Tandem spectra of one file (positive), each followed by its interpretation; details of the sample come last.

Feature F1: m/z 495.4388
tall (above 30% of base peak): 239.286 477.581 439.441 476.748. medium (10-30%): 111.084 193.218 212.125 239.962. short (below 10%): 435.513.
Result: The ion is C31H59O4+. This scan alone may not settle the call. RT 4128 s.

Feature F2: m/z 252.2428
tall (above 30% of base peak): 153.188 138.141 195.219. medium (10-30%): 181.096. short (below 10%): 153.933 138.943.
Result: The ion is C15H30N3+. This scan alone may not settle the call. Much of the strong signal is not assigned to this ion. RT 4063 s.

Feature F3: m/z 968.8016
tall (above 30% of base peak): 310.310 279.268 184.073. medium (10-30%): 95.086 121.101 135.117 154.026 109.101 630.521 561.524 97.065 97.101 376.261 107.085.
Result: Likely formula C57H110NO8P ([M+H]+, ion C57H111NO8P+). RT 4047 s.
Annotated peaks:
630.521: C36H73NO5P+
561.524: C37H69O3+
310.310: C20H40NO+
279.268: C19H35O+
184.073: C5H15NO4P+
154.026: C3H9NO4P+
135.117: C10H15+
121.101: C9H13+
109.101: C8H13+
107.085: C8H11+
97.101: C7H13+
97.065: C6H9O+
95.086: C7H11+
Structure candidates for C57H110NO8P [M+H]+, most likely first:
10% CCCCCCCCC=CCCCCCCCC(=O)OC(COC=CCCCCCCCCCCCCCC)COP(=O)(O)OCCNC(=O)CCCCCCCCCCCCCCCCC
90% none of these

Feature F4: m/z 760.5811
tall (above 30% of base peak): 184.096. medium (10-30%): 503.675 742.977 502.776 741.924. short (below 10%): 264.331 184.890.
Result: Tentatively the lipid PC 34:1 (C42H82NO8P, [M+H]+). RT 4080 s.
Annotated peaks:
184.096: C9H14NO3+

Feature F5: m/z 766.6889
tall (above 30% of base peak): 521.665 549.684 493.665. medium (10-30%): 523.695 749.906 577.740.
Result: The ion is C47H92NO6+. This scan alone may not settle the call. RT 4135 s.

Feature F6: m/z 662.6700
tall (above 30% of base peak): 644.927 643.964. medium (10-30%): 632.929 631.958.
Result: Ion formula probably C44H86NO2+. What was isolated is the M+2 isotope of that ion. RT 4043 s.

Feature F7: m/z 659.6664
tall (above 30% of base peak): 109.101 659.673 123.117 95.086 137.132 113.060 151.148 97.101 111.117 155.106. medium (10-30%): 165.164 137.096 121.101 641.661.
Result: Mass differences fit H2O to 641.661. Formula candidates: C45H87O2+ (100% of fragment height). Assuming C45H87O2+: main product ions: 641.661 C45H85O+, 165.164 C12H21+, 155.106 C9H15O2+, 151.148 C11H19+, 137.132 C10H17+, 137.096 C9H13O+, 123.117 C9H15+, 121.101 C9H13+, 113.060 C6H9O2+, 111.117 C8H15+, 109.101 C8H13+, 97.101 C7H13+, 95.086 C7H11+. RT 4084 s.

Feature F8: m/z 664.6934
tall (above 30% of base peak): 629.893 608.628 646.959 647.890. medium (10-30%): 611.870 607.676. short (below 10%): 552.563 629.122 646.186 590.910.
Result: Ion formula probably C44H90NO2+. This scan alone may not settle the call. RT 4098 s.

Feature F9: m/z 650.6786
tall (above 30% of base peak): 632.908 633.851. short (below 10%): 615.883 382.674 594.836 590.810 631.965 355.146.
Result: Likely inorganic or metal-containing ion. This scan alone may not settle the call. RT 4086 s.

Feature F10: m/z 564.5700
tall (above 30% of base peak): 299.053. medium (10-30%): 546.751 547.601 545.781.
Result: Ion formula probably C37H74NO2+. This scan alone may not settle the call. RT 4130 s.

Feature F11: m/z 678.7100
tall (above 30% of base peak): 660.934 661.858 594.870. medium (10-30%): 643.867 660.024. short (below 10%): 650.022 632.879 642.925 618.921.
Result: Likely inorganic or metal-containing ion. RT 4100 s.

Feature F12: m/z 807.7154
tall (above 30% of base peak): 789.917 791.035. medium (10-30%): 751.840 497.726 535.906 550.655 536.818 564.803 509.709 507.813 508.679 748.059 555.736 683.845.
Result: Ion formula probably C49H95N2O6+. Another ion of the same compound would help confirm this. RT 4129 s.

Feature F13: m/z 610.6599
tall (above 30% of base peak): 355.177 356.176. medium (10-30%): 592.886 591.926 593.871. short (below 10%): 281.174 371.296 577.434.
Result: Likely siloxane background ion. This scan alone may not settle the call. RT 4071 s.

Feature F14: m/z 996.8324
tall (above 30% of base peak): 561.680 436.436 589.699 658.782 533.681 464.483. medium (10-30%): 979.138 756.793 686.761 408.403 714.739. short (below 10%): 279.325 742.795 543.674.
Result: Ion formula probably C59H115NO8P+. This scan alone may not settle the call. RT 4121 s.

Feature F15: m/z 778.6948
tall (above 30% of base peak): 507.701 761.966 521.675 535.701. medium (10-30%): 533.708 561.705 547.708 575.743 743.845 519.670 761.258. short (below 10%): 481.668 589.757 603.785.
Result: The ion is C48H92NO6+. This scan alone may not settle the call. Much of the strong signal is not assigned to this ion. RT 4108 s.

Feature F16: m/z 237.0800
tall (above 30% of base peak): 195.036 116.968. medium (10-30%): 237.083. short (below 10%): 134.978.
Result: Likely calcium adduct ion: CaC8H21O3S+. RT 4098 s.

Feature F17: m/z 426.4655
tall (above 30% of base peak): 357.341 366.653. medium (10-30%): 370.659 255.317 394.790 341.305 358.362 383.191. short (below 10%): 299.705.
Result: The ion is C28H60NO+. This scan alone may not settle the call. Much of the strong signal is not assigned to this ion. RT 4105 s.

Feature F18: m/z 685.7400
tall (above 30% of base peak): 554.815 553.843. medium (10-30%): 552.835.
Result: Likely inorganic or metal-containing ion. This scan alone may not settle the call. RT 4078 s.

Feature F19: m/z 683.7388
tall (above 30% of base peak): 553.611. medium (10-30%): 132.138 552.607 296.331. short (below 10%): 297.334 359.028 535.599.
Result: Likely inorganic or metal-containing ion. This scan alone may not settle the call. RT 4130 s.

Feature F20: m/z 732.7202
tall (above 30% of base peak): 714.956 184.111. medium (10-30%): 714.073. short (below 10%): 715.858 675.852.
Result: Ion formula probably C48H94NO3+. Another ion of the same compound would help confirm this. RT 4118 s.

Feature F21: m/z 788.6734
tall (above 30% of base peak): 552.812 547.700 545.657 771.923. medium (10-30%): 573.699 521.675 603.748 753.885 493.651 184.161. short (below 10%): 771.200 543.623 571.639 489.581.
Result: Ion formula probably C49H90NO6+. This scan alone may not settle the call. Much of the strong signal is not assigned to this ion. RT 4070 s.

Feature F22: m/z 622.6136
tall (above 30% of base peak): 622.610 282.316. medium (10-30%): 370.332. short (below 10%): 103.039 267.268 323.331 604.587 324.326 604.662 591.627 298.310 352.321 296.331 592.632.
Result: Ion formula probably C40H80NO3+. This scan alone may not settle the call. RT 4149 s.
Annotated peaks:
622.610: C40H80NO3+ (precursor)
370.332: C22H44NO3+
352.321: C22H42NO2+
324.326: C21H42NO+
323.331: C22H43O+
298.310: C19H40NO+
296.331: C20H42N+
282.316: C19H40N+
267.268: C18H35O+
103.039: C4H7O3+

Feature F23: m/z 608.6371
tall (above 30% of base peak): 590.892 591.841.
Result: Likely inorganic or metal-containing ion. RT 4148 s.

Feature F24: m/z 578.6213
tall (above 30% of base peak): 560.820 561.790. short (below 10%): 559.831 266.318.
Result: Ion formula probably C39H80NO+. This scan alone may not settle the call. RT 4139 s.

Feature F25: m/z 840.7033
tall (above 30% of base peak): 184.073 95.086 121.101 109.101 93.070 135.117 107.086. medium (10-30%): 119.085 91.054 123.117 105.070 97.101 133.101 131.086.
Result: Small ions: 135.117 C10H15+, 133.101 C10H13+, 131.086 C10H11+, 123.117 C9H15+, 121.101 C9H13+, 119.085 C9H11+, 109.101 C8H13+, 107.086 C8H11+, 105.070 C8H9+, 97.101 C7H13+, 95.086 C7H11+, 93.070 C7H9+, 91.054 C7H7+. RT 4099 s.

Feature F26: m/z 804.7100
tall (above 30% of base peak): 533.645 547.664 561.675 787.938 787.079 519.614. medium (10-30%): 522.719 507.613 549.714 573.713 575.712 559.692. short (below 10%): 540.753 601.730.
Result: The ion is C50H94NO6+. This scan alone may not settle the call. RT 4118 s.

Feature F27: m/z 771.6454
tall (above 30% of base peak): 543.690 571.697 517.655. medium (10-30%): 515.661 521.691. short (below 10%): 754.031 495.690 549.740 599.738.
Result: The ion is C47H88NaO6+. This scan alone may not settle the call. RT 4131 s.

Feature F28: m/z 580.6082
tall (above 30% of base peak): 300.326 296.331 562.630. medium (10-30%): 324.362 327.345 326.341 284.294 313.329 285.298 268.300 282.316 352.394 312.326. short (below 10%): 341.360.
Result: Likely inorganic or metal-containing ion. This scan alone may not settle the call. RT 4075 s.

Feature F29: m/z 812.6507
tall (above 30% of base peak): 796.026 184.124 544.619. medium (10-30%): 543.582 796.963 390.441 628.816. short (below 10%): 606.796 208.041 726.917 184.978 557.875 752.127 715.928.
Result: Ion formula probably C47H91NO7P+. This scan alone may not settle the call. RT 4077 s.

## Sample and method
Organism or sample type: Homo sapiens
Mass spectrometer: LTQ Orbitrap Velos
Study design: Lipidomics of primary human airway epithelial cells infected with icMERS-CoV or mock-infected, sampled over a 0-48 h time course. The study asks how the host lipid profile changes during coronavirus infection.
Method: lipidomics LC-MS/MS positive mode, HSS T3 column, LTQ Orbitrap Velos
Time: 48 h
Treatment: mock infection
Material: primary human airway epithelial cells
Data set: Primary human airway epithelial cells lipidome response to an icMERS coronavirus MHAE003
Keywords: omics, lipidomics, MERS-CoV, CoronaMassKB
